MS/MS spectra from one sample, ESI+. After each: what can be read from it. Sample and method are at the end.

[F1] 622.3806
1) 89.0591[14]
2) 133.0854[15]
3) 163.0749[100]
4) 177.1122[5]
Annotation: Formula candidates: C30H56NO12+, score 0.52. If C30H56NO12+: main product ions: 177.1122 C8H17O4+, 163.0749 C10H11O2+, 133.0854 C6H13O3+, 89.0591 C4H9O2+. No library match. RT = 6.4 min

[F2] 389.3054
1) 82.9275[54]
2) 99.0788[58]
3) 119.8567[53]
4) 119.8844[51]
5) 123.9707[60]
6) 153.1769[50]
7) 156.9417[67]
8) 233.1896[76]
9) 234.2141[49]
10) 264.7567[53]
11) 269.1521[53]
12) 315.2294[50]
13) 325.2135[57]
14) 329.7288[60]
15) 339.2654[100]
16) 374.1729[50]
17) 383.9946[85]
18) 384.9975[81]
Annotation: Best ion formula, uncertain: C25H41O3+. RT = 9.5 min

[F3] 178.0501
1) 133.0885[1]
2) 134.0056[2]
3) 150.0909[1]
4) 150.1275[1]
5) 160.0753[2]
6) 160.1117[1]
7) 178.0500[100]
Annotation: Formula: undetermined. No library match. RT = 3.2 min

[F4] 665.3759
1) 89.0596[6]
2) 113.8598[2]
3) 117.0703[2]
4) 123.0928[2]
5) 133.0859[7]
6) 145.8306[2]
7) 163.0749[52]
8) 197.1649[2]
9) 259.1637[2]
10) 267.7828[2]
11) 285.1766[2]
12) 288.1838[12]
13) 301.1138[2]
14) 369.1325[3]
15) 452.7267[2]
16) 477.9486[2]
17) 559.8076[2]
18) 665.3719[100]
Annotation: Best ion formula, uncertain: C30H58NaO14+. Another ion of the same compound would help confirm this. RT = 6.5 min.
Fragment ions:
89.0596: C4H9O2+
117.0703: C9H9+
133.0859: C6H13O3+
163.0749: C10H11O2+
665.3719: precursor

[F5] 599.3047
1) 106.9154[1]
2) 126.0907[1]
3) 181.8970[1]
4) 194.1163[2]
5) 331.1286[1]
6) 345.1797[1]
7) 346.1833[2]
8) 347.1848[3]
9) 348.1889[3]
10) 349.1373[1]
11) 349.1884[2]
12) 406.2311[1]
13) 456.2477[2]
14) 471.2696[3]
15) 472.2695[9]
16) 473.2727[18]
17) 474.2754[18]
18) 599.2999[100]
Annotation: Best ion formula, uncertain: C28H48NaO12+. Another ion of the same compound would help confirm this. RT = 6.4 min

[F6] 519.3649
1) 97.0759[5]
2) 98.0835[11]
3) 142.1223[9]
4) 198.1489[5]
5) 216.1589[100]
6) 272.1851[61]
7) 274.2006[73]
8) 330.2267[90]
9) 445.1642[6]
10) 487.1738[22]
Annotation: Small ions: 142.1223 C8H16NO+, 97.0759 C5H9N2+. Formula candidates: C26H51N2O8+, score 0.36. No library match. RT = 5.9 min

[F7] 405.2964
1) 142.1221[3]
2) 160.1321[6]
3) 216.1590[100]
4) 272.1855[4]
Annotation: Best ion formula, uncertain: C20H41N2O6+. RT = 5.0 min.
Fragment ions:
160.1321: C8H18NO2+
216.1590: C11H22NO3+ (loss of C9H19NO3)

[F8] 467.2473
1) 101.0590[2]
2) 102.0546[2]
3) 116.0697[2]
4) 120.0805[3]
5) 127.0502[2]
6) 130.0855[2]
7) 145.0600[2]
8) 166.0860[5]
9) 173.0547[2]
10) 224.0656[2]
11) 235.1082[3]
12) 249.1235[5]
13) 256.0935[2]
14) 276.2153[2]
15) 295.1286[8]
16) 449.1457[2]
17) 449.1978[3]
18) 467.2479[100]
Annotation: Small ions: 173.0547 C6H9N2O4+, 166.0860 C9H12NO2+, 145.0600 C5H9N2O3+, 130.0855 C6H12NO2+, 127.0502 C5H7N2O2+, 120.0805 C8H10N+, 116.0697 C5H10NO2+, 102.0546 C4H8NO2+. Possible markers: 120.0805 (phenylalanine immonium). Formula: undetermined. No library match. RT = 3.3 min

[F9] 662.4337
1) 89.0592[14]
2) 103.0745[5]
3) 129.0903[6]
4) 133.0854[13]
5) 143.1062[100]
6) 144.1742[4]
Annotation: Likely CCCCCC(=O)OCCOCCOCCOCCOCCOCCOCCOCCOCCOCCOCCOCCO (C30H60O14, [M+NH4]+). Class: Fatty Acyls. RT = 7.1 min.
Ranked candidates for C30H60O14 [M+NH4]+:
CCCCCC(=O)OCCOCCOCCOCCOCCOCCOCCOCCOCCOCCOCCOCCO, p=0.73
none of these, p=0.27
Fragment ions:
89.0592: C4H9O2+ (piece *CCOCCO)
103.0745: C5H11O2+
129.0903: C7H13O2+ (piece *COC(=O)CCCCC)
133.0854: C6H13O3+ (piece *CCOCCOCCO)
143.1062: C8H15O2+ (piece *CCOC(=O)CCCCC)

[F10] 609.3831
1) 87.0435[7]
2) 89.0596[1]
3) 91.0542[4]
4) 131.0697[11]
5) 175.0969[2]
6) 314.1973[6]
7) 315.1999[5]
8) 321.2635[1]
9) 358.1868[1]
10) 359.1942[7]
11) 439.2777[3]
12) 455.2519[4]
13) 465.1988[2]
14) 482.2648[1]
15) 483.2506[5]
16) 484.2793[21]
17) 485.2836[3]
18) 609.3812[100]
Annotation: Ion formula C28H58NaO12+; adduct and structure open. Another ion of the same compound would help confirm this. RT = 7.6 min

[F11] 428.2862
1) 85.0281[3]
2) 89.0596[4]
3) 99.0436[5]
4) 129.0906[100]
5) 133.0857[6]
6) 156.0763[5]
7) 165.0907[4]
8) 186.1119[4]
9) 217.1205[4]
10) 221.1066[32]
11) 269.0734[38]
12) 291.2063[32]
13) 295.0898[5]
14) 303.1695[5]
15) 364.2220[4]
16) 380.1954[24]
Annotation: Ion formula C19H42NO9+; adduct and structure open. A better scan would help confirm this. RT = 6.0 min

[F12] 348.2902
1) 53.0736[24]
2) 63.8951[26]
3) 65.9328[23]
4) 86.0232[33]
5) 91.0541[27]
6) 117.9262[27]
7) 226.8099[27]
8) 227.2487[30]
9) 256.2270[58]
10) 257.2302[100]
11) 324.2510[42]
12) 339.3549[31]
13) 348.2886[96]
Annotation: Best ion formula, uncertain: C22H38NO2+. RT = 8.4 min

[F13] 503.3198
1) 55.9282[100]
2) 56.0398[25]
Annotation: Ion formula C24H48NaO9+; adduct and structure open. Another ion of the same compound would help confirm this. RT = 9.6 min

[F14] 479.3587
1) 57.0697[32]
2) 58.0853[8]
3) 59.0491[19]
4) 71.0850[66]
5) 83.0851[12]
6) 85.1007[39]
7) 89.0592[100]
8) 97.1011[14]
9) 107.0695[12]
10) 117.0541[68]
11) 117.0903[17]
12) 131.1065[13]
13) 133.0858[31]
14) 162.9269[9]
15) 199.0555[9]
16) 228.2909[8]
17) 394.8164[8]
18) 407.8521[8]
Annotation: Best ion formula, uncertain: C25H51O8+. Another ion of the same compound would help confirm this. RT = 10.5 min.
Fragment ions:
57.0697: C4H9+
59.0491: C3H7O+
71.0850: C5H11+
83.0851: C6H11+
85.1007: C6H13+
89.0592: C4H9O2+
97.1011: C7H13+
107.0695: C4H11O3+
117.0541: C5H9O3+
117.0903: C6H13O2+
131.1065: C7H15O2+
133.0858: C6H13O3+

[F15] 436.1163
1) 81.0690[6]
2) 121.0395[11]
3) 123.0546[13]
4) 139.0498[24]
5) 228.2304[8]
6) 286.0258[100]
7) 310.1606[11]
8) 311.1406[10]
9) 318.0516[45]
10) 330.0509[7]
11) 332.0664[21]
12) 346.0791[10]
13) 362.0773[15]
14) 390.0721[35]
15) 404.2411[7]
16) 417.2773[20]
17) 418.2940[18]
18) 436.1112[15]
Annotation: Losses from the precursor: C2H6O to 390.0721. Small ions: 139.0498 C6H7N2O2+, 123.0546 C6H7N2O+, 81.0690 C6H9+. Formula: undetermined. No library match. RT = 8.5 min

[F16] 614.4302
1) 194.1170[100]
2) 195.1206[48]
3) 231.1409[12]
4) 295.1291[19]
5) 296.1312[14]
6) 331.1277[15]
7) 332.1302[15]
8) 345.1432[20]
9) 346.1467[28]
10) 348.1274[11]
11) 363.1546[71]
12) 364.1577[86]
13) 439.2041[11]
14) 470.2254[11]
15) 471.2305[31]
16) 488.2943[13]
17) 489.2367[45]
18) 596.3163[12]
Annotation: Formula: undetermined. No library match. RT = 7.2 min

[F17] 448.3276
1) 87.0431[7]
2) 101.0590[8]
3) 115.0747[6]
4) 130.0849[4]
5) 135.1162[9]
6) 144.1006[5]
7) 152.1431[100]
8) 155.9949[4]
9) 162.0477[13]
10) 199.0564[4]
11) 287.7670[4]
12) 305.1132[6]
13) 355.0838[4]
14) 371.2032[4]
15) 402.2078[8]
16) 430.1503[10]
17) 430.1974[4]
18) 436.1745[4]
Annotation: Best ion formula, uncertain: C23H46NO7+. RT = 3.3 min.
Fragment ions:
87.0431: C4H7O2+
101.0590: C5H9O2+
115.0747: C6H11O2+
135.1162: C10H15+
144.1006: C7H14NO2+
152.1431: C10H18N+

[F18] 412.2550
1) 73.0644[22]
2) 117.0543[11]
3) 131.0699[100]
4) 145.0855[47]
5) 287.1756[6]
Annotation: Likely formula C18H34O9 ([M+NH4]+, ion C18H38NO9+). RT = 7.0 min.
Fragment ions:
73.0644: C4H9O+
117.0543: C5H9O3+
131.0699: C6H11O3+
145.0855: C7H13O3+

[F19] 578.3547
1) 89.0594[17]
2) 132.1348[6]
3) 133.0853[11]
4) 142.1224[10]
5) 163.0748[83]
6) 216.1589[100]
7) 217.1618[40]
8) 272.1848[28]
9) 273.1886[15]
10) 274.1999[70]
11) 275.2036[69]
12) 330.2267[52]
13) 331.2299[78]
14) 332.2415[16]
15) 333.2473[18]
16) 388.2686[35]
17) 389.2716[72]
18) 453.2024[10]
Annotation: Small ions: 142.1224 C8H16NO+, 133.0853 C6H13O3+, 89.0594 C4H9O2+. Possible markers: 89.0594 (polyethylene glycol unit). Formula: undetermined. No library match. RT = 6.3 min

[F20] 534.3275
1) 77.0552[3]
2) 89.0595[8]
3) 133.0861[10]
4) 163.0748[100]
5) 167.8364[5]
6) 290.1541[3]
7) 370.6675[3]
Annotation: Best ion formula, uncertain: C26H48NO10+. Another ion of the same compound would help confirm this. RT = 6.2 min.
Fragment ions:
89.0595: C4H9O2+
133.0861: C6H13O3+
163.0748: C10H11O2+

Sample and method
Source given for the study: environmental samples
Instrument: LTQ Orbitrap Elite
Study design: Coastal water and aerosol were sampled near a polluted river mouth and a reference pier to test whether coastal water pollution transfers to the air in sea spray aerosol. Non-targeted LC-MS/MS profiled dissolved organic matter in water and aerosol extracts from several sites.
Site: Tijuana River
Method: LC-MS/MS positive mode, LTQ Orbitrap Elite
Latitude and longitude as deposited: 32.55 N, 117.08 W
Extract: PPL solid-phase extraction
Setting: river water (Tijuana River)
Material: seawater or river water
Project: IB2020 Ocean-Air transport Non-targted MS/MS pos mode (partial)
